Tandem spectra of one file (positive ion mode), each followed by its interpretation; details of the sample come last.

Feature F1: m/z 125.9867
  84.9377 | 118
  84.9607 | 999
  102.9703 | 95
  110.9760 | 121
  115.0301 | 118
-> Likely inorganic or metal-containing ion. Estimated probability 0.65. Eluted at 432 s.

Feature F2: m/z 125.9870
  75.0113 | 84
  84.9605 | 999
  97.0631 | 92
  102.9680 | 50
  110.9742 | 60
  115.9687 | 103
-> Likely inorganic or metal-containing ion. Estimated probability 0.80. Eluted at 433 s.

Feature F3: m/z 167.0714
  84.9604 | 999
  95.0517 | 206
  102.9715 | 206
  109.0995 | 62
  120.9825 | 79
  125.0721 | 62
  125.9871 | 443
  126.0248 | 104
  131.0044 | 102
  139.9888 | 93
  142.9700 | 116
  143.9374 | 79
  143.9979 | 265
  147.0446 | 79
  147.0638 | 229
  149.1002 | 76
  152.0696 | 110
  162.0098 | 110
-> Ion formula probably C9H11O3+. May be an in-source fragment. Much of the strong signal is not assigned to this ion. Eluted at 441 s.

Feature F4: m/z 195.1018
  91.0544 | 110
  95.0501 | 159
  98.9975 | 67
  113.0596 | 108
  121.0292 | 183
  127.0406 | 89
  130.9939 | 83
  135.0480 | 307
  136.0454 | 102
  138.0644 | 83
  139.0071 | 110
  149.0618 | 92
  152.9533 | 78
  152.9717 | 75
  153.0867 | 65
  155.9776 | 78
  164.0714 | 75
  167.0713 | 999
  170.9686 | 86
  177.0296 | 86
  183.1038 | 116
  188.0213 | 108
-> Neutral losses: C2H4 to 167.0713. Main product ions: 167.0713 C9H11O3+, 121.0292 C7H5O2+. C11H15O3+; most likely C11H14O3 as [M+H]+. No structure assigned. Estimated probability 0.87. Eluted at 442 s.
Structure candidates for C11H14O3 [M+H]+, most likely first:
Butyl paraben, CCCCOC(=O)c1ccc(O)cc1 16%
other 84%

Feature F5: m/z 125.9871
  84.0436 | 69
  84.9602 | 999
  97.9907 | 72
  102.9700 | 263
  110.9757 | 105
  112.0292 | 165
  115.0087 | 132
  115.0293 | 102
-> Ion formula probably C3H6Cl2N+. This scan alone may not settle the call. Estimated probability 0.70. Eluted at 443 s.

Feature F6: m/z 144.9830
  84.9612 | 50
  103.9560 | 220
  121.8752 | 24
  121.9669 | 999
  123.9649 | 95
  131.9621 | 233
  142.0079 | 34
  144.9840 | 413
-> Likely inorganic or metal-containing ion. Estimated probability 0.80. Eluted at 458 s.

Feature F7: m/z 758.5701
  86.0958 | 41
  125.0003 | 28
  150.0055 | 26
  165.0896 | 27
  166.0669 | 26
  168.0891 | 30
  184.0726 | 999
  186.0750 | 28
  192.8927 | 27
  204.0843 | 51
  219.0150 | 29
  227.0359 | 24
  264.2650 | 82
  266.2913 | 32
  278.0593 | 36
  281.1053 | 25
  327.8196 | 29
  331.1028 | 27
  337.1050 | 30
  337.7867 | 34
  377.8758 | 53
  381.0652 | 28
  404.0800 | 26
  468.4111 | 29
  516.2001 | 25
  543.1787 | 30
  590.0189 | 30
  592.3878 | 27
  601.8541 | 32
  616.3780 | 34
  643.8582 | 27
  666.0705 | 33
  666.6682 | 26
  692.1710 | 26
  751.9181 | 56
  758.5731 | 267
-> Ion formula C42H81NO8P+; adduct and structure open. Eluted at 459 s.

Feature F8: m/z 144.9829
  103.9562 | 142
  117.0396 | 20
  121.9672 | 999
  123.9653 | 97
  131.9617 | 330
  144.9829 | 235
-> Reads as chromium adduct ion (CrC2H7NO3+). This scan alone may not settle the call. Estimated probability 0.84. Eluted at 459 s.

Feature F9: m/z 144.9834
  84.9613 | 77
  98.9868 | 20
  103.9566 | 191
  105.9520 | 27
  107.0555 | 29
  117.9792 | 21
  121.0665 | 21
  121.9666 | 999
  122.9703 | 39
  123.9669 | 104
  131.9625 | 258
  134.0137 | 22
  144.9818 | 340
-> Reads as chromium adduct ion (CrC2H7NO3+). Estimated probability 0.86. Eluted at 461 s.

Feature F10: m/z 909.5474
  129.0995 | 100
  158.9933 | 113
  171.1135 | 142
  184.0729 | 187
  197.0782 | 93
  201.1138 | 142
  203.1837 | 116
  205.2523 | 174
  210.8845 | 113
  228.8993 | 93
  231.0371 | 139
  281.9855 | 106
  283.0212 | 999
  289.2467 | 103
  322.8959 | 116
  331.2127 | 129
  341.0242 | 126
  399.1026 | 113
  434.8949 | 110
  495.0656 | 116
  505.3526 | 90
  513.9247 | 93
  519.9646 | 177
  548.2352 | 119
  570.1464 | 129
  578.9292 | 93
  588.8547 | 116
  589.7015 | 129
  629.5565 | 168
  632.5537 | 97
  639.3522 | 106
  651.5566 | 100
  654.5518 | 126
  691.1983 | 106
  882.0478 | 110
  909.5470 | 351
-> Assigned ions: 629.5565 C41H73O4+, 283.0212 C6H13NaO9P+. C47H83NaO13P+; most likely C47H83O13P as [M+Na]+. No structure assigned. Likely class: Glycerophospholipids. Estimated probability 0.75. Eluted at 463 s.

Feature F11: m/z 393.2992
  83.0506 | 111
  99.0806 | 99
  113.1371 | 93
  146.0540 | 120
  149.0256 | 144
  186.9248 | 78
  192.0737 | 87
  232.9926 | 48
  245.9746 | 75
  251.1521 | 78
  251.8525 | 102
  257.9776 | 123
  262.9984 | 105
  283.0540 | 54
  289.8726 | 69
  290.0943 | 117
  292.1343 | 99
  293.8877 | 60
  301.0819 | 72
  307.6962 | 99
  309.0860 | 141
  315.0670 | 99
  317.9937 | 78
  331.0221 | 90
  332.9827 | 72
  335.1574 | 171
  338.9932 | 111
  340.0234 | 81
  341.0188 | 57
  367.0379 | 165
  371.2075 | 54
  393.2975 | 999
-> Ion formula probably C22H42NaO4+. This ion alone may not settle the call. Eluted at 473 s.

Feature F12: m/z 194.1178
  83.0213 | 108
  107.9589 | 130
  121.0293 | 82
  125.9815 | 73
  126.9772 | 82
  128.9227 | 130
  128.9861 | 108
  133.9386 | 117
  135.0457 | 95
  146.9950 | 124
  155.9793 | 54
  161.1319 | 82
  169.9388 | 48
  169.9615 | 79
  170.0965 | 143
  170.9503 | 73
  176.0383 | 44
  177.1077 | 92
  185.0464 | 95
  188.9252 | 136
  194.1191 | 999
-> Neutral losses: C3H9N to 135.0457. Assigned ions: 135.0457 C8H7O2+, 121.0293 C7H5O2+. Ion formula probably C11H16NO2+. Eluted at 476 s.

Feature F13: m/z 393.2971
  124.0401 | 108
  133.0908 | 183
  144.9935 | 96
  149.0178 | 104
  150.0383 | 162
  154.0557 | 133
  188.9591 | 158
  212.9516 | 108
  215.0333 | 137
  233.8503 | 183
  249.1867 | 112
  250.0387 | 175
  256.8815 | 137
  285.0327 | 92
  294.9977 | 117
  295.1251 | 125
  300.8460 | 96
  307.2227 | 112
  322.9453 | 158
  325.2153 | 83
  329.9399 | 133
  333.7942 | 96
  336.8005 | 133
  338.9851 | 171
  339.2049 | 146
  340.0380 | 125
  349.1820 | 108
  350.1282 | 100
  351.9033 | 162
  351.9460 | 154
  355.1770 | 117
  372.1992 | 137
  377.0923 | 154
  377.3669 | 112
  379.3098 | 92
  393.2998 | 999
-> Ion formula probably C22H42NaO4+. This ion alone may not settle the call. Much of the strong signal is not assigned to this ion. Eluted at 478 s.

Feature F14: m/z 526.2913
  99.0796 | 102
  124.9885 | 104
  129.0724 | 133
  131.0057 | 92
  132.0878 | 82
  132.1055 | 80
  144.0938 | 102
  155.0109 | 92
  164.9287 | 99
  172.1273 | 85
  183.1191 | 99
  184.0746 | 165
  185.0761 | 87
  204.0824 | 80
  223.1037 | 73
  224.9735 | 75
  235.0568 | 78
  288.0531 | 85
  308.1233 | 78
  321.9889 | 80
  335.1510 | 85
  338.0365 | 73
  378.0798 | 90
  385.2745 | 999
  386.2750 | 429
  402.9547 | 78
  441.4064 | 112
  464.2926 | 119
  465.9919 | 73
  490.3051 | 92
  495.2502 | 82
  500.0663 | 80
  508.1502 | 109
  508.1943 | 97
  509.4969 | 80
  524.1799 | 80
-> Neutral losses: C2H8NO4P to 385.2745. Ion formula probably C27H45NO7P+. Eluted at 479 s.

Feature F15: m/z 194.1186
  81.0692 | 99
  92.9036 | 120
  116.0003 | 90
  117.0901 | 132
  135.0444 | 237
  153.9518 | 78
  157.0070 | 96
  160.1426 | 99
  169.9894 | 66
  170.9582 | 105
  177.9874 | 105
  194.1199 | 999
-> Ion formula probably C11H16NO2+. This scan alone may not settle the call. Eluted at 481 s.

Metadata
Instrument: maXis 4G
Study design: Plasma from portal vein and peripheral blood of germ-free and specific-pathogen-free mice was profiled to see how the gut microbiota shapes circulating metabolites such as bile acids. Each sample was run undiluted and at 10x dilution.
Sample: run type: blank
Project: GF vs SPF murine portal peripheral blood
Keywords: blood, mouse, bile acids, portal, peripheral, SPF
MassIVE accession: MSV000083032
